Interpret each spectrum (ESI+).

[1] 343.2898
# major (> 25 %)
240.2298 [C15H30NO+ (C4H9NO2 lost)]
# minor (≤ 25 %)
123.1166 [C9H15+] 165.0925 [C10H13O2+ (C9H26N2O lost)] 182.9295 183.1669 185.1686 206.9996 249.1550 280.1754 330.2822
Assignment: Ion formula C19H39N2O3+; adduct and structure open. This scan alone may not settle the call. RT = 339 s

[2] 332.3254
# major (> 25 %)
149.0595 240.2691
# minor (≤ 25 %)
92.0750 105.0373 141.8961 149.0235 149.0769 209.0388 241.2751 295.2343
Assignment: Tentative composition C23H42N+. This scan alone may not settle the call. RT = 420 s

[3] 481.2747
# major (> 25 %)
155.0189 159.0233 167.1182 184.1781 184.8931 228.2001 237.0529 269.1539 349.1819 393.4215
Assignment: Tentative composition C30H38N2NaO2+. This ion alone may not settle the call. RT = 605 s

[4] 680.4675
# major (> 25 %)
495.2673 [C30H40O4P+ (C12H27N lost)] 551.3320 [C34H48O4P+ (C8H19N lost)] 552.3360 607.3923 [C38H56O4P+ (C4H11N lost)] 608.3918 [C37H55NO4P+ (C5H12 lost)] 663.4567 [C42H64O4P+ (NH3 lost)] 664.4573
# minor (≤ 25 %)
439.2069 [C26H32O4P+] 496.2746 553.3420
Assignment: Tentative composition C42H67NO4P+. RT = 588 s

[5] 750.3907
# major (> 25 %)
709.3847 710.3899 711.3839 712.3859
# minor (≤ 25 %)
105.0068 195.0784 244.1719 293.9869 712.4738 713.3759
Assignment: Ranked ion formulas (unconfirmed): C35H60NO16+ (79% of fragment height). RT = 605 s

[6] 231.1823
# major (> 25 %)
132.0680 145.0777 [C9H9N2+ (C6H14 lost)]
# minor (≤ 25 %)
80.9797 119.0604 [C7H7N2+ (C8H16 lost)] 121.0708 131.0575 133.0742 134.0755 146.0849 161.1045
Assignment: [M+H]+ of C15H22N2; best candidate, uncertain: 2-octyl-1H-benzimidazole, CCCCCCCCc1nc2ccccc2[nH]1. Class: Benzimidazoles. This scan alone may not settle the call. RT = 283 s.
Ranked candidates for C15H22N2 [M+H]+: 2-octyl-1H-benzimidazole, CCCCCCCCc1nc2ccccc2[nH]1: 61% | something else: 39%

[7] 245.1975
# major (> 25 %)
132.0687 145.0764 [C9H9N2+ (C7H16 lost)] 146.0820 151.1087 159.0910 [C10H11N2+ (C6H14 lost)]
# minor (≤ 25 %)
79.0620 121.0994 [C9H13+ (C7H12N2 lost)] 165.0695 181.1748 237.7959
Assignment: [M+H]+ of C16H24N2; best candidate, uncertain: 2-nonyl-1H-benzimidazole, CCCCCCCCCc1nc2ccccc2[nH]1. This scan alone may not settle the call. RT = 305 s.
Ranked candidates for C16H24N2 [M+H]+: 2-nonyl-1H-benzimidazole, CCCCCCCCCc1nc2ccccc2[nH]1: 59% | something else: 41%

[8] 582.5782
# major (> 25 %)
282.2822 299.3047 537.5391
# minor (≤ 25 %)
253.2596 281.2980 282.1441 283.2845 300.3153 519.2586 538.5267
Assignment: Tentative composition C37H76NO3+. RT = 610 s

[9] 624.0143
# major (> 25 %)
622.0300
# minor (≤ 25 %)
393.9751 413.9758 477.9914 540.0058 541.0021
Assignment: Likely inorganic or metal-containing ion. This scan alone may not settle the call. RT = 445 s

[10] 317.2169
# major (> 25 %)
271.2162 [C18H27N2+ (CH2O2 lost)] 299.2125 [C19H27N2O+ (H2O lost)]
# minor (≤ 25 %)
108.0891 131.0600 [C8H7N2+ (C11H22O2 lost)] 132.0684 133.0727 139.0676 145.0731 272.2179 300.2131
Assignment: Likely formula C19H28N2O2 ([M+H]+, ion C19H29N2O2+). This scan alone may not settle the call. RT = 275 s.
Ranked candidates for C19H28N2O2 [M+H]+: O=C(O)CCCCCCCCCCCc1nc2ccccc2[nH]1 (in silico): 17% | something else: 83%

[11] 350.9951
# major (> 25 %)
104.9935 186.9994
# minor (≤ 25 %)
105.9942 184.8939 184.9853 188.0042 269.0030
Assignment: Reads as salt cluster ion (C8H12O8Na5+). This scan alone may not settle the call. RT = 633 s

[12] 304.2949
# major (> 25 %)
212.2387 [C14H30N+ (C7H8 lost)]
# minor (≤ 25 %)
71.9728 81.9540 91.0558 [C7H7+] 209.1777 212.8143 213.2408 260.1990 277.1761 279.1229
Assignment: Ion formula C21H38N+; adduct and structure open. This scan alone may not settle the call. RT = 633 s

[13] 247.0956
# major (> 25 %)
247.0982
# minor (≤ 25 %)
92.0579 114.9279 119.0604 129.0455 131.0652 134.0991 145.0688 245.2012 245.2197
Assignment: Tentative composition C15H11N4+. This scan alone may not settle the call. RT = 311 s

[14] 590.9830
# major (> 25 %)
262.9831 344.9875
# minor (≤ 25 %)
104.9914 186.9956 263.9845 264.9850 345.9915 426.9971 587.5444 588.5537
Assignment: Likely inorganic or metal-containing ion. This scan alone may not settle the call. RT = 643 s

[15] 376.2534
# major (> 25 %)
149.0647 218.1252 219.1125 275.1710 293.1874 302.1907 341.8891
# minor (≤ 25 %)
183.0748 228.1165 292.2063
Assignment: Tentative composition C21H34N3O3+. This scan alone may not settle the call. RT = 369 s

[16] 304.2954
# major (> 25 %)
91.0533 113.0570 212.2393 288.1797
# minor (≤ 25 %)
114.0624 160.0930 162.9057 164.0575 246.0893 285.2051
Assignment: Tentative composition C21H38N+. This scan alone may not settle the call. Some main peaks are unassigned, so the spectrum may be mixed. RT = 569 s

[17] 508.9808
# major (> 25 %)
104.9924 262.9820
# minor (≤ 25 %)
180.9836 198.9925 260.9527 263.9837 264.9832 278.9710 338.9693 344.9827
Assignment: Likely inorganic or metal-containing ion. RT = 644 s

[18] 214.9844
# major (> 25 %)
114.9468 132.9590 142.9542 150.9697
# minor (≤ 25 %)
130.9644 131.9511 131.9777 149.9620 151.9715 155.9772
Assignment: Likely inorganic or metal-containing ion. This scan alone may not settle the call. RT = 656 s

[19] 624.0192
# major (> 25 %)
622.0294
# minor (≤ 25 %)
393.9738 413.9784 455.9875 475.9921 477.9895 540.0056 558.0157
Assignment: Likely inorganic or metal-containing ion. This scan alone may not settle the call. RT = 308 s

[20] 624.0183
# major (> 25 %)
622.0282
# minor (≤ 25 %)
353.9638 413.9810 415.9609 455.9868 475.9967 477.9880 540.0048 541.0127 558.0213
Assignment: Likely inorganic or metal-containing ion. This scan alone may not settle the call. RT = 403 s

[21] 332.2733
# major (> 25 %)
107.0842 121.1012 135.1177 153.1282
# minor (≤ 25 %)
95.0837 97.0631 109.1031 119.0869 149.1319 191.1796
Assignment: Low-mass fragments fit 135.1177 C10H15+, 109.1031 C8H13+. RT = 380 s

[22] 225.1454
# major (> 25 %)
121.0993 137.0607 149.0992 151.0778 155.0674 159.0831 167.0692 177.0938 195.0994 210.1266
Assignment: Tentative composition C13H21O3+. This scan alone may not settle the call. RT = 332 s

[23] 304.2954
# major (> 25 %)
212.2392 [C14H30N+ (C7H8 lost)] 213.2468 304.2991 [C21H38N+ (precursor)]
# minor (≤ 25 %)
91.0523 113.0955 131.0858 [C10H11+ (C11H27N lost)] 158.9797 198.2060 244.0773 269.8999
Assignment: Tentatively Benzododecinium, CCCCCCCCCCCC[N+](C)(C)Cc1ccccc1 or a related isomer (C21H38N, [M]+). RT = 381 s.
Ranked candidates for C21H38N [M]+: Benzododecinium, CCCCCCCCCCCC[N+](C)(C)Cc1ccccc1: 61% | something else: 39%

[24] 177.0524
# major (> 25 %)
149.0233 [C8H5O3+ (C2H4 lost)]
# minor (≤ 25 %)
68.0154 93.0344 [C6H5O+ (C4H4O2 lost)] 98.9758 117.9665 119.0834 121.0270 [C7H5O2+ (C3H4O lost)] 122.0297 167.0349 175.1251
Assignment: Ion formula C10H9O3+; adduct and structure open. This scan alone may not settle the call. RT = 347 s.
Ranked candidates for C10H10O4 [M+H-H2O]+: Monoethyl phthalate, CCOC(=O)c1ccccc1C(=O)O: 32% | something else: 68%

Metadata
Instrument: impact
Study design: Marine sea surface water and sea spray aerosol samples were collected over a period of weeks in a mesocosm-type study (CAICE). Surface water was extracted on C18 or carbon (CARB) solid-phase filters and compared with aerosol samples by LC-MS.
Material: sea surface water
Method: injection 20 uL
Extract: C18 solid-phase filter
Study: CAICE CARB C18 Aerosol Headspace Samples Maxis Impact LCMS Runs
